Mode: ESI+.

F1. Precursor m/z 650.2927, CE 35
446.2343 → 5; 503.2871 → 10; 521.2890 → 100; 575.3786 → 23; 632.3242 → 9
Ranked ion formulas (unconfirmed): C34H45NNaO10+ (score 0.22, explains 64%). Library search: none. Eluted at 59.4 min.

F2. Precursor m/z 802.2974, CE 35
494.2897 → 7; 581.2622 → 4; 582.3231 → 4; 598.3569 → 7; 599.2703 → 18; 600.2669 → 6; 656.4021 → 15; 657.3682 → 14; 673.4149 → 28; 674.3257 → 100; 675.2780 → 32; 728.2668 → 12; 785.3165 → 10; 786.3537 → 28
Ion formula probably C32H52NO22+. Eluted at 60.8 min.

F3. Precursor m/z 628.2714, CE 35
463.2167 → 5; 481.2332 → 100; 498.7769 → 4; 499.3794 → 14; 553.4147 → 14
Ranked ion formulas (unconfirmed): C31H43NNaO11+ (score 0.11, explains 54%). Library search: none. Eluted at 60.8 min.

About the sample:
Listed for the study as a whole: Petroselinum crispum, blank sample
MS platform: LTQ-FT (Thermo Fisher Scientific)
Run details: cultivar: Paramount; treatment: cultivation shelf grown, 34S labeled; tissue: root; organism: Petroselinum crispum
Study: LC-MS analysis of parsley
